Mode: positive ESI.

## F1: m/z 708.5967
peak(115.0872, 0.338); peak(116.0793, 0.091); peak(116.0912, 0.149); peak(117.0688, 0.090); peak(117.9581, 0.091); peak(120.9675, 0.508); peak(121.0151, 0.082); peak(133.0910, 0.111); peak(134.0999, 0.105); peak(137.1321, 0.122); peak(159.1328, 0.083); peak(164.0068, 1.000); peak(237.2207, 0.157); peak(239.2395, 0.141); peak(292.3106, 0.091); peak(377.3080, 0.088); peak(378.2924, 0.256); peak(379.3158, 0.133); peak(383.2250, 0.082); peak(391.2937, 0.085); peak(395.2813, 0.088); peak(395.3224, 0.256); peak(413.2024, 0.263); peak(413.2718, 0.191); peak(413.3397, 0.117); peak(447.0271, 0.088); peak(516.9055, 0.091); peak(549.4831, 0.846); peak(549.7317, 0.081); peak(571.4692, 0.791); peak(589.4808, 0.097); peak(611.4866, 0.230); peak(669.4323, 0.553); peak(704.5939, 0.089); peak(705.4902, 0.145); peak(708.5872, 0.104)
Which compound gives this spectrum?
Small ions: 137.1321 C10H17+, 115.0872 C5H11N2O+. Formula: undetermined. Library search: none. It comes off at 710 s.

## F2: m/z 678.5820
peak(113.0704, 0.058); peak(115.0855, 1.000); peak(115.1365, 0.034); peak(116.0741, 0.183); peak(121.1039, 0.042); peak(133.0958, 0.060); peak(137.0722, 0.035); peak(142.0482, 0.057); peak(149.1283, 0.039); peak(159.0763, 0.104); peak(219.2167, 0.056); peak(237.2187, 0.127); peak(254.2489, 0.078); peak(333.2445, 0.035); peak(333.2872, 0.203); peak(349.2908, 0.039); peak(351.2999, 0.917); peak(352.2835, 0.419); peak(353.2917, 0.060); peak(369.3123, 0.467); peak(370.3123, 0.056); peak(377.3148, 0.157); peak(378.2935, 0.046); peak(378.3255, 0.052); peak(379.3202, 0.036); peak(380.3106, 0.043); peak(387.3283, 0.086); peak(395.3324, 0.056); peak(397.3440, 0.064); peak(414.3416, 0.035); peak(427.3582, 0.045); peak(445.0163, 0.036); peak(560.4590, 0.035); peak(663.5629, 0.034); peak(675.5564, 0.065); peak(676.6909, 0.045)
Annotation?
Small ions: 133.0958 C5H13N2O2+, 115.0855 C5H11N2O+. Formula: undetermined. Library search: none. It comes off at 711 s.

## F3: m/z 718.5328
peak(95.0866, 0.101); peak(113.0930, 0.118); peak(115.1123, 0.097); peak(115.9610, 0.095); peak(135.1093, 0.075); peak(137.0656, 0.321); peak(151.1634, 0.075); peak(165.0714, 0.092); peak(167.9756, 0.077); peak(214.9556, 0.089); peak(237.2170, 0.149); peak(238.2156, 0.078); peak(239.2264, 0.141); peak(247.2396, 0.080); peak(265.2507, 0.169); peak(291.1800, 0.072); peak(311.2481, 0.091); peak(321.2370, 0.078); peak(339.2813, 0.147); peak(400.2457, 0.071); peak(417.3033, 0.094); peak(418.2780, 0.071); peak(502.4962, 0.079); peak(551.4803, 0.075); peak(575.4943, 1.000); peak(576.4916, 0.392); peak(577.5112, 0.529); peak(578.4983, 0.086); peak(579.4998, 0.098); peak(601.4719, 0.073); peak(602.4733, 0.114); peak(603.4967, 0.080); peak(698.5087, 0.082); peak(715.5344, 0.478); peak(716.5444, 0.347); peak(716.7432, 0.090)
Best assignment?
Tentatively the lipid PE 34:1 (C39H76NO8P, [M+H]+). (p = 0.58). It comes off at 683 s.
Annotated peaks: 95.0866 = C7H11+; 115.1123 = C7H15O+; 238.2156 = C15H28NO+; 265.2507 = C18H33O+; 400.2457 = C17H39NO7P+; 502.4962 = C34H64NO+; 579.4998 = C36H67O5+; 603.4967 = C38H67O5+

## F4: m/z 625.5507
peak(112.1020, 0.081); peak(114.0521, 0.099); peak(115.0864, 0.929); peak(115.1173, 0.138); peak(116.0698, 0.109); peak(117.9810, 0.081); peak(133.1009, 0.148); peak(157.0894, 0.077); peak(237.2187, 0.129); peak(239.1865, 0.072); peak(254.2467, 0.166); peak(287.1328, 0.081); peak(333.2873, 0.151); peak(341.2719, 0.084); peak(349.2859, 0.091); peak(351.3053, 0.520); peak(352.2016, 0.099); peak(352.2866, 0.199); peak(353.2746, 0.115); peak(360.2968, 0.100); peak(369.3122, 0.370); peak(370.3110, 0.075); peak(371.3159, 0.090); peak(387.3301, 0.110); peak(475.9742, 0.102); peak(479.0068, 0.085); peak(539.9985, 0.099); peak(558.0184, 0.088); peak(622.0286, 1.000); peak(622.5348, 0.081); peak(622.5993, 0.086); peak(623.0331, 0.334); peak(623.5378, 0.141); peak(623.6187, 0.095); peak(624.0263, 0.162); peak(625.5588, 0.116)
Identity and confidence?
The ion is C37H73N2O5+. Some main peaks are unassigned, so the spectrum may be mixed. It comes off at 700 s.

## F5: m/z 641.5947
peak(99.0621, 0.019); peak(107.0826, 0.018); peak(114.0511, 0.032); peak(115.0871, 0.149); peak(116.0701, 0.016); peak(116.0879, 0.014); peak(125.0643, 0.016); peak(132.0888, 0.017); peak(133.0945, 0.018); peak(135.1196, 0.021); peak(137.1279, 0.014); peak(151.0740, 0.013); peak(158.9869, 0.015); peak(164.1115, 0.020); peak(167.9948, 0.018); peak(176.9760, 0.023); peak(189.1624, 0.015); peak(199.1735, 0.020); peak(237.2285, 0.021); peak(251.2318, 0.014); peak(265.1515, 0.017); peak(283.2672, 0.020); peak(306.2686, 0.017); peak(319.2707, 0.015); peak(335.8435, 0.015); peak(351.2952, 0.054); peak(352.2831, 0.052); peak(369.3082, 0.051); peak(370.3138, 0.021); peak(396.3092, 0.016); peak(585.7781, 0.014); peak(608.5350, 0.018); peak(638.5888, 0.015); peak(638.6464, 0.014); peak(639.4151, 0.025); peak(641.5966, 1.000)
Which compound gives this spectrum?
Small ions: 116.0701 C5H10NO2+, 115.0871 C5H11N2O+. Formula: undetermined. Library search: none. It comes off at 666 s.

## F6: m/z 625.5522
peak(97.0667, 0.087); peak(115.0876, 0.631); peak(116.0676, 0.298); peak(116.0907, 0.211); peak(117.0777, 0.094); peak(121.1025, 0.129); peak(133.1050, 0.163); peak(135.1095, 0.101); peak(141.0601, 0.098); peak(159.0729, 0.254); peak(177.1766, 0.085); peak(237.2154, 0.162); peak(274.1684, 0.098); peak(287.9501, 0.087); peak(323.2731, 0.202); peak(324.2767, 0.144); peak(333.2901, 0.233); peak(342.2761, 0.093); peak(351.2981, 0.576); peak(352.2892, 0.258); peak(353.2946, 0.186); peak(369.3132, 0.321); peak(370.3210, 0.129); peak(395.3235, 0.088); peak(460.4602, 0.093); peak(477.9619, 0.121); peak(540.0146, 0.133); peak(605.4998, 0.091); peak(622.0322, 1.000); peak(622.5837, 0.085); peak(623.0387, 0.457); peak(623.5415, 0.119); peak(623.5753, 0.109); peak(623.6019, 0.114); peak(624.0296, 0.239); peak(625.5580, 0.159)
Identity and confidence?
Tentative composition C37H73N2O5+. It comes off at 667 s.

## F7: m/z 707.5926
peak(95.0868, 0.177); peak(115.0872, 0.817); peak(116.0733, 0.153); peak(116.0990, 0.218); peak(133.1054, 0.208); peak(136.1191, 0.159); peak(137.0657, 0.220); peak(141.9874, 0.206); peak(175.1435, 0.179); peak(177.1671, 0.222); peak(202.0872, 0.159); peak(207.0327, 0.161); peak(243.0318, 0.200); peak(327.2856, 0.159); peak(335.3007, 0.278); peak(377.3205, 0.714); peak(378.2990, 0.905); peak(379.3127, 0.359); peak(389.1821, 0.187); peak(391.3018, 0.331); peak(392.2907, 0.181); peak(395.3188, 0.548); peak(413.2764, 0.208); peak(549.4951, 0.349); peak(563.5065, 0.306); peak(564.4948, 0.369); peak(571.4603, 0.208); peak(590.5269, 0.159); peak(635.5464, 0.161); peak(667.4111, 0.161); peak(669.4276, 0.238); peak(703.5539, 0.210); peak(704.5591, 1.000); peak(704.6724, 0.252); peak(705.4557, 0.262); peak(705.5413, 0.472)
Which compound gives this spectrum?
Small ions: 115.0872 C5H11N2O+, 95.0868 C7H11+. Formula: undetermined. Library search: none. It comes off at 706 s.

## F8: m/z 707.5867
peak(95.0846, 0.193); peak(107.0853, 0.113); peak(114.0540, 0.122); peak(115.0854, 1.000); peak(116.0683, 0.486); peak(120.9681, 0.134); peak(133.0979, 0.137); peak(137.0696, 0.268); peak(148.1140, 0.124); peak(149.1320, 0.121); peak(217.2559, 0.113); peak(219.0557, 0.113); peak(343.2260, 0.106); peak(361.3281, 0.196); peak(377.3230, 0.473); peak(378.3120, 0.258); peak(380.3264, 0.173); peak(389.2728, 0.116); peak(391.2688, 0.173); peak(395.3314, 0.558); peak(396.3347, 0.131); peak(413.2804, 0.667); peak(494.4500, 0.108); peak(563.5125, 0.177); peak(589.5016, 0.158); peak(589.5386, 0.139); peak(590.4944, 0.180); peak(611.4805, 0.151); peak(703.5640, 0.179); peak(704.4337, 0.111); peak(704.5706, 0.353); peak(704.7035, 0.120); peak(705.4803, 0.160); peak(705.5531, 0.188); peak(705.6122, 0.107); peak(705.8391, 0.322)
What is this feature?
Small ions: 115.0854 C5H11N2O+, 107.0853 C8H11+. Formula: undetermined. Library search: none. It comes off at 668 s.

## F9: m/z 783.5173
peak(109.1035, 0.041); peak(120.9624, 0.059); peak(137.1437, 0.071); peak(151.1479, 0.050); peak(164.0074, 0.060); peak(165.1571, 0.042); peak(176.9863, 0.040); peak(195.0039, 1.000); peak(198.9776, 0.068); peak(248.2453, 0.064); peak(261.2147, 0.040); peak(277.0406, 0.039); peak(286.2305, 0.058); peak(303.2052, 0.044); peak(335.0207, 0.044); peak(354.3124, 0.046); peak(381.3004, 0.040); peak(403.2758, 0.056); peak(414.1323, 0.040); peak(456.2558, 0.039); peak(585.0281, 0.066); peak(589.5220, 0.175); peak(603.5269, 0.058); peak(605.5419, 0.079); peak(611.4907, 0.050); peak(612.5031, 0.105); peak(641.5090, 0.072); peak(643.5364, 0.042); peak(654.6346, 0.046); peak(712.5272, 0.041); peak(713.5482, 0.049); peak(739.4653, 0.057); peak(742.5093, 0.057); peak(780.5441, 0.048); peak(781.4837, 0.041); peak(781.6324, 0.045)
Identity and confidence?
Likely formula C41H77O10P ([M+Na]+, ion C41H77NaO10P+). (p = 0.75). It comes off at 704 s.
Annotated peaks: 151.1479 = C11H19+; 303.2052 = C14H33NaO3P+; 589.5220 = C38H69O4+

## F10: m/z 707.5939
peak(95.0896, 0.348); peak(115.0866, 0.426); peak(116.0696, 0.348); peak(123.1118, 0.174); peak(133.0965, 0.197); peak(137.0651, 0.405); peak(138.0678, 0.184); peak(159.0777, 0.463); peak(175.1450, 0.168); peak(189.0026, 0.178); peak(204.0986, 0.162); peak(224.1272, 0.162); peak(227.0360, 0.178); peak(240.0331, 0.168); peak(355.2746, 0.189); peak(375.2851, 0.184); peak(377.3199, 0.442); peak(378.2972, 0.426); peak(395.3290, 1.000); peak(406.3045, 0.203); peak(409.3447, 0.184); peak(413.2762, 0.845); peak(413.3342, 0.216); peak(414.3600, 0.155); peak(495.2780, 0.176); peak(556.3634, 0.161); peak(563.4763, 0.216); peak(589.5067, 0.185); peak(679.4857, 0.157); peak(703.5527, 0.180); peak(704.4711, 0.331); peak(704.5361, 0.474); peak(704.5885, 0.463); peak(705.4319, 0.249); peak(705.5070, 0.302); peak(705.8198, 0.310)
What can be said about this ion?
Small ions: 133.0965 C5H13N2O2+, 116.0696 C5H10NO2+, 115.0866 C5H11N2O+. Formula: undetermined. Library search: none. It comes off at 668 s.

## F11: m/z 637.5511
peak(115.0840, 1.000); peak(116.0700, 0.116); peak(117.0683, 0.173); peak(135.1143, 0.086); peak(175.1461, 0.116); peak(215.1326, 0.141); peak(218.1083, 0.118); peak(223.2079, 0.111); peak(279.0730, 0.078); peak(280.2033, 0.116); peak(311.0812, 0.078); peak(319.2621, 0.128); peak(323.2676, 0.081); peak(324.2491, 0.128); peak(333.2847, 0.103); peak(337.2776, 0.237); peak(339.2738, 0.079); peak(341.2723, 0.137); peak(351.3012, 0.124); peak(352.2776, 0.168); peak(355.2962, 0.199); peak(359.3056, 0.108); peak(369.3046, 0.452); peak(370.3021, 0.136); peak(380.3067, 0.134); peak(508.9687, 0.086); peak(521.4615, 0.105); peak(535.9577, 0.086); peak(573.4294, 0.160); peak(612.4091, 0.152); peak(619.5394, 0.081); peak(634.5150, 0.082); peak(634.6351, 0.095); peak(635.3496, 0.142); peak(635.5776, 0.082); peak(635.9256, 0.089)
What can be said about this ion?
Tentative composition C38H73N2O5+. It comes off at 656 s.

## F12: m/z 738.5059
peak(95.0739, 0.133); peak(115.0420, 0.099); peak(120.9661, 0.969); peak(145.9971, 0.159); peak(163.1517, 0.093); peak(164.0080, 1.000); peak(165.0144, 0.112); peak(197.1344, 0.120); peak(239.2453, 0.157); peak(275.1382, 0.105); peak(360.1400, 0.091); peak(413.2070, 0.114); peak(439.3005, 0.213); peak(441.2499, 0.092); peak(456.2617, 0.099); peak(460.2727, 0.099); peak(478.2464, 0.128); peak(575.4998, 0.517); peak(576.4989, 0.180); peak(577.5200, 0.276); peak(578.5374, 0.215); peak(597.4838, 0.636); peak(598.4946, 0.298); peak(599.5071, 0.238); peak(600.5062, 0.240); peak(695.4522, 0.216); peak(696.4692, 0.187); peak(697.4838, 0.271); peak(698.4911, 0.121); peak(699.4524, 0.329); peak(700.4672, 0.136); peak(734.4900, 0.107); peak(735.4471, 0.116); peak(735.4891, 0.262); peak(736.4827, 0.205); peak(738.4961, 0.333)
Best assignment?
Tentatively the lipid PE 34:2 (C39H74NO8P, [M+Na]+). (p = 0.65). It comes off at 677 s.
Annotated peaks: 145.9971 = C2H6NNaO3P+; 164.0080 = C2H8NNaO4P+; 165.0144 = C6H6NaO4+; 597.4838 = C37H66NaO4+; 697.4838 = C39H70O8P+ (loss of H4NNa); 738.4961 = C39H74NNaO8P+ (precursor)

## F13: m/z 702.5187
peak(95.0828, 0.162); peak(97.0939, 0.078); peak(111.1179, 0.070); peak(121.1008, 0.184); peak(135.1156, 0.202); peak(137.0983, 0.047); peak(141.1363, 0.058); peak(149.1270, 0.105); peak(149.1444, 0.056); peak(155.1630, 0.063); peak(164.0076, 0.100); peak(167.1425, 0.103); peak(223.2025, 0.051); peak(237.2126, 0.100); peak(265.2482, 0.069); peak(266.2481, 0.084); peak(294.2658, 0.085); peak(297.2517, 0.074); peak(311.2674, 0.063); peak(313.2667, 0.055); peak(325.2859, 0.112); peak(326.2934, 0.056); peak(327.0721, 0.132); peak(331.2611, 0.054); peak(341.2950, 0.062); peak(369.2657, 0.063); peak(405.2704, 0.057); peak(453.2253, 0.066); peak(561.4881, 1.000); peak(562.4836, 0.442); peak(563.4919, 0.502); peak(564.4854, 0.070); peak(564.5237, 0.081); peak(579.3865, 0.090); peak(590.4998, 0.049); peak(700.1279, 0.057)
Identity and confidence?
Small ions: 149.1270 C6H17N2O2+, 121.1008 C9H13+, 111.1179 C8H15+. Formula: undetermined. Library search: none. It comes off at 729 s.

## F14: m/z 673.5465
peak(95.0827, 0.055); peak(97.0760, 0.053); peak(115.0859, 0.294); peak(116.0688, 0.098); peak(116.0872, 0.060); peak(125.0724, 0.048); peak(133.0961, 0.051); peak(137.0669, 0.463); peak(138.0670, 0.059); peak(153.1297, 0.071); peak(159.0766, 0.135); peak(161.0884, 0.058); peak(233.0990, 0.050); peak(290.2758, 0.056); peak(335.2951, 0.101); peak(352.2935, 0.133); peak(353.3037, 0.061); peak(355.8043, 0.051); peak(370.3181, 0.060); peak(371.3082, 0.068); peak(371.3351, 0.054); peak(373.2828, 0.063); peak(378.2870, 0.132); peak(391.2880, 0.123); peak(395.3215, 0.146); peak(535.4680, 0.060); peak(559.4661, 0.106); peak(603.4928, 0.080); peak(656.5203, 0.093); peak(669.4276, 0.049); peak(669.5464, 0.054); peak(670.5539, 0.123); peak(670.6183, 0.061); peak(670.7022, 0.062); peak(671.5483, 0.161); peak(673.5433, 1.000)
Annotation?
Precursor loses NH3 to 656.5203. Small ions: 133.0961 C5H13N2O2+, 115.0859 C5H11N2O+, 97.0760 C5H9N2+. Formula: undetermined. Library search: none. It comes off at 655 s.

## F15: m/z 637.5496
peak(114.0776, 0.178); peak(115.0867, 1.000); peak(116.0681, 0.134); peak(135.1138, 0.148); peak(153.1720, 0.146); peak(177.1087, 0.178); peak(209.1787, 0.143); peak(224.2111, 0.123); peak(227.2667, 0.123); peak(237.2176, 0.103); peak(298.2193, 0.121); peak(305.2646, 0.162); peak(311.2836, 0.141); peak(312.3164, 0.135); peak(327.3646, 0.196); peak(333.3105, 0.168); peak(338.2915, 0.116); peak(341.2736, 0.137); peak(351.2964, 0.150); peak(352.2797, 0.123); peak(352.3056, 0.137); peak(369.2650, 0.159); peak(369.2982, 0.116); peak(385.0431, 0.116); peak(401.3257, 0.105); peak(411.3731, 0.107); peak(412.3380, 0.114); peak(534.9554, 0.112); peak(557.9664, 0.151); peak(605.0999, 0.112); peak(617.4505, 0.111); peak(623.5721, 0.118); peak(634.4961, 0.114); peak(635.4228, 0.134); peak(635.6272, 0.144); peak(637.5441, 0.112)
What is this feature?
Tentative composition C38H73N2O5+. (p = 0.60). It comes off at 692 s.
Annotated peaks: 115.0867 = C5H11N2O+; 135.1138 = C5H15N2O2+; 327.3646 = C22H47O+; 333.3105 = C18H41N2O3+; 369.2650 = C21H37O5+; 369.2982 = C22H41O4+; 401.3257 = C23H45O5+; 637.5441 = C38H73N2O5+ (precursor)

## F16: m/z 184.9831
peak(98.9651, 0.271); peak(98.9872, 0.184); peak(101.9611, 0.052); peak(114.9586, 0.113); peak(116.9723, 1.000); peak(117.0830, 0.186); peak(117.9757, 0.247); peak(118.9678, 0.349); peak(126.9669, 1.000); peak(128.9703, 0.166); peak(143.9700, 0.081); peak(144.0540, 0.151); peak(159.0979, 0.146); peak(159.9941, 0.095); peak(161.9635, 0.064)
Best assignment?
Likely inorganic or metal-containing ion. (p = 0.80). It comes off at 671 s.

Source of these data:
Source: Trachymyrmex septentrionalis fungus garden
Mass spectrometer: maXis
Extract: dichloromethane-methanol 2:1
Material: fungus garden
Method: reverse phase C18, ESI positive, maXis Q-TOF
Latitude and longitude as deposited: 34.92 N, 79.35 W
Data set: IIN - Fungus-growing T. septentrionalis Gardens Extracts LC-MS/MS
